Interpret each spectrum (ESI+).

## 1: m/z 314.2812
314.2800; I=1000 precursor
198.1487; I=180 C11H20NO2+ loss of C6H16N2
100.1125; I=84 C6H14N+
227.1752; I=63 C12H23N2O2+ loss of C5H13N
215.8727; I=60
170.1539; I=59 C10H20NO+ loss of C7H16N2O
209.1647; I=58
297.2170; I=45
215.8661; I=34
296.2696; I=24 C17H34N3O+ loss of H2O
261.1486; I=19
273.0782; I=19
228.1593; I=18
187.1804; I=18 C10H23N2O+ loss of C7H13NO
210.1489; I=17
279.1591; I=13
304.3767; I=11
114.0916; I=11 C6H12NO+
100.0760; I=10 C5H10NO+
263.8658; I=8
297.1242; I=8
117.1389; I=7
Result: Ion C17H36N3O2+, likely [M+H]+ of C17H35N3O2; structure open. Retention time: 506 s.
Possible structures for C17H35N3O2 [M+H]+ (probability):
  CCCCCNC(=O)CCCCC(=O)NCCCCCCN (in silico) 0.19
  something else 0.81

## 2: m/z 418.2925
355.2224; I=1000 C18H31N2O5+ loss of C2H9NO
337.2118; I=792 C18H29N2O4+ loss of C2H11NO2
210.1487; I=620 C12H20NO2+
373.2329; I=492 C18H33N2O6+ loss of C2H7N
228.1593; I=471 C12H22NO3+ loss of C8H18N2O3
215.7592; I=230
227.1749; I=110 C12H23N2O2+ loss of C8H17NO4
167.0703; I=108 C9H11O3+
245.1859; I=70 C12H25N2O3+ loss of C8H15NO3
234.0844; I=45
85.0289; I=43 C4H5O2+
181.0496; I=41 C9H9O4+
168.0734; I=35
233.0807; I=34
267.0320; I=29
71.0498; I=28
400.1466; I=20
405.0973; I=20
405.1648; I=20
405.1509; I=20
70.0657; I=19
221.1171; I=19
Result: Ion formula probably C20H40N3O6+. Retention time: 505 s.

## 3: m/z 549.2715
339.1952; I=1000 C22H27O3+
321.1848; I=683 C22H25O2+
531.2592; I=400 C29H39O9+ loss of H2O
367.1909; I=266 C23H27O4+ loss of C6H14O6
513.2476; I=227 C29H37O8+ loss of 2 H2O
357.2050; I=220 C22H29O4+ loss of C7H12O6
199.1478; I=194 C15H19+
430.7848; I=190
405.2891; I=189
405.2719; I=181
349.1802; I=172
331.1694; I=171
83.0497; I=170 C5H7O+
405.2307; I=167
304.3647; I=159
457.7548; I=151
415.8976; I=150
405.2074; I=150 C26H29O4+ loss of C3H12O6
293.1898; I=147 C21H25O+
165.1169; I=143
274.0688; I=140 C11H14O8+•
184.9189; I=136
Result: Ion formula probably C29H41O10+. Likely class: Steroids and steroid derivatives. Retention time: 506 s.
Possible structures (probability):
  Antialloside, CC1OC(OC2CCC3(C=O)C4CC(O)C5(C)C(C6=CC(=O)OC6)CCC5(O)C4CCC3(O)C2)C(O)C(O)C1O as [M+H-H2O]+ 0.11
  CC1CC(O)C2(O)OC3CC4(C=O)C(CCC5C4CCC4(C)C(C6=CC(=O)OC6)CC(O)C54O)CC3OC2O1 as [M+H]+ 0.04
  CC1CC(O)C2(O)OC3CC4(C=O)C(CCC5C4CCC4(C)C(O)(C6=CC(=O)OC6)CCC54O)CC3OC2O1 as [M+H]+ 0.03
  something else 0.82

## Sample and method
Organism or sample type: Euploea core
Acquired on: Q Exactive
Study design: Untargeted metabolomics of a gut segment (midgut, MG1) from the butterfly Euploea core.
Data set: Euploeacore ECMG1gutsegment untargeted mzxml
